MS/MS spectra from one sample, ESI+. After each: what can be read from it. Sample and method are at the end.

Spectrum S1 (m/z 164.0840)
83.0858 ... 696 "C6H11+ (CH4ClNO lost)", 84.0809 ... 14, 85.1014 ... 81 "C6H13+ (CH2ClNO lost)", 86.0602 ... 55 "C4H8NO+ (C3H7Cl lost)", 86.0966 ... 196 "C5H12N+ (C2H3ClO lost)", 93.0700 ... 24, 110.0966 ... 29 "C7H12N+ (H3ClO lost)", 111.0806 ... 250, 128.1071 ... 121 "C7H14NO+ (HCl lost)", 129.0911 ... 26, 164.0839 ... 999 "C7H15ClNO+ precursor"
Annotation?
Best ion formula, uncertain: C7H15ClNO+. Confidence 0.59. Retention time: 5.5 min.
Structure candidates for C7H14ClNO [M+H]+, most likely first: 7-chloroheptanamide, NC(=O)CCCCCCCl: 0.23; not listed: 0.77

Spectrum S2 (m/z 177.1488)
83.0858 ... 74 "C6H11+ (C3H10O3 lost)", 91.0542 ... 60, 93.0701 ... 51 "C7H9+ (C2H12O3 lost)", 100.0759 ... 44, 101.0962 ... 999 "C6H13O+ (C3H8O2 lost)", 105.0700 ... 45, 107.0856 ... 50 "C8H11+ (CH10O3 lost)", 117.0701 ... 44, 119.0857 ... 42, 121.1013 ... 61, 131.0856 ... 158, 135.0806 ... 74, 135.1169 ... 33, 149.0235 ... 358, 149.0598 ... 63, 149.0962 ... 71, 159.0807 ... 341, 159.1171 ... 91
Which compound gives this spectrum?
Likely formula C9H20O3 ([M+H]+, ion C9H21O3+). Confidence 0.87. Retention time: 5.6 min.

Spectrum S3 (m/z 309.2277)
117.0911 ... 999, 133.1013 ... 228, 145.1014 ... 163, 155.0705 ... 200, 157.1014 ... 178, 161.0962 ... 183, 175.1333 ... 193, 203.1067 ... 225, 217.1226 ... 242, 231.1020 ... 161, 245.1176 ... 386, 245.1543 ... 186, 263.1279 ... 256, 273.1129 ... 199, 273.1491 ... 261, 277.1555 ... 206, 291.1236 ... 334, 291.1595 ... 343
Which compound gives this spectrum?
Likely formula C15H32O6 ([M+H]+, ion C15H33O6+). Retention time: 5.6 min.

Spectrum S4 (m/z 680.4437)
81.0702 ... 45 "C6H9+", 87.0443 ... 155 "C4H7O2+", 89.0599 ... 999 "C4H9O2+", 99.0806 ... 185 "C6H11O+", 107.0703 ... 21, 113.0962 ... 45 "C7H13O+", 131.0703 ... 47 "C6H11O3+", 133.0860 ... 717 "C6H13O3+", 143.1068 ... 46 "C8H15O2+", 175.0963 ... 29, 177.1123 ... 206 "C8H17O4+", 195.1224 ... 24, 221.1387 ... 31, 239.1490 ... 42 "C10H23O6+", 283.1757 ... 31, 327.2011 ... 24, 663.4166 ... 102 "C30H63O15+ (NH3 lost)"
Best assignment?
Likely formula C30H62O15 ([M+NH4]+, ion C30H66NO15+). Class: Organooxygen compounds. Confidence 0.86. Retention time: 5.6 min.
Structure candidates for C30H62O15 [M+NH4]+, most likely first: CCOCCOCCOCCOCCOCCOCCOCCOCCOCCOCCOCCOCCOCCOCCO: 0.43; OCCOCCOCCOCCOCCOCCOCCCCOCCOCCOCCOCCOCCOCCOCCO: 0.17; not listed: 0.40

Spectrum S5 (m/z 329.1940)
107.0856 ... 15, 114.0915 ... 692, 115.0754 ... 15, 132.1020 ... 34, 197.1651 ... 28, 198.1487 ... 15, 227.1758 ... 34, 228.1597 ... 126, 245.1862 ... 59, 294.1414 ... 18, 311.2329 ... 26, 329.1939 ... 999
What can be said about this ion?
Best ion formula, uncertain: C15H30NaO6+. Another ion of the same compound would help confirm this. Retention time: 5.6 min.

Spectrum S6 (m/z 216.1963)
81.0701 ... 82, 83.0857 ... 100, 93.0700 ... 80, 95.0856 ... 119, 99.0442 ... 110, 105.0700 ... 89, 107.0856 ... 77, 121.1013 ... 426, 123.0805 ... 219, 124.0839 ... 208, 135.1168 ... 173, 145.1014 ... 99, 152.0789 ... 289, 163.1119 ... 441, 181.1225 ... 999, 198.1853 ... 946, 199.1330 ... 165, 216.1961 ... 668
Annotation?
Likely formula C12H25NO2 ([M+H]+, ion C12H26NO2+). Retention time: 5.6 min.

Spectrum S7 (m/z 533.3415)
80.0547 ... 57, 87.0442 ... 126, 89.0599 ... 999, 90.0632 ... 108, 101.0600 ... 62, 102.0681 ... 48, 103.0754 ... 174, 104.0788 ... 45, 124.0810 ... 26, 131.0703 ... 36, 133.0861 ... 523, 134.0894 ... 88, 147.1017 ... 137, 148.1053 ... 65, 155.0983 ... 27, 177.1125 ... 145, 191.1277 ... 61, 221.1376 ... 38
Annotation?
By mass alone: 147.1017 C7H15O3+, 133.0861 C6H13O3+, 103.0754 C5H11O2+, 101.0600 C5H9O2+, 89.0599 C4H9O2+, 87.0442 C4H7O2+. Possible markers: 133.0861 (polyethylene glycol unit), 89.0599 (polyethylene glycol unit). Retention time: 5.6 min.

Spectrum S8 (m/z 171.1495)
79.0545 ... 26, 81.0702 ... 30, 83.0494 ... 60 "C5H7O+ (C4H12N2 lost)", 83.0857 ... 182 "C6H11+ (C3H8N2O lost)", 85.0286 ... 27, 89.0711 ... 733 "C3H9N2O+ (C6H10 lost)", 93.0700 ... 102 "C7H9+ (C2H10N2O lost)", 95.0856 ... 54 "C7H11+ (C2H8N2O lost)", 97.0650 ... 124 "C6H9O+ (C3H10N2 lost)", 107.0856 ... 118 "C8H11+ (CH8N2O lost)", 109.1014 ... 36, 111.0442 ... 999, 111.0805 ... 198 "C7H11O+ (C2H8N2 lost)", 125.0962 ... 170 "C8H13O+ (CH6N2 lost)", 135.1168 ... 62, 153.0911 ... 516, 153.1269 ... 27, 171.1493 ... 968 "C9H19N2O+ precursor"
Annotation?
Likely formula C9H18N2O ([M+H]+, ion C9H19N2O+). Confidence 0.85. Retention time: 5.7 min.
Structure candidates for C9H18N2O [M+H]+, most likely first: 3-Cyclohexyl-1,1-dimethylurea, CN(C)C(=O)NC1CCCCC1: 0.23; 1-Cyclohexyl-3-ethylurea, CCNC(=O)NC1CCCCC1: 0.05; not listed: 0.72

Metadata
Source given for the study: environmental samples
MS platform: Q Exactive
Preparation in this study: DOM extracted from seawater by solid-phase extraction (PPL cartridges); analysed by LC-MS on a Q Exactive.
Sample metadata: extract: solid-phase extraction (PPL); method: Q Exactive LC-MS; setting: coral reef; material: coral reef seawater dissolved organic matter
Title: DOM - Curacao Coral Reef
Accession: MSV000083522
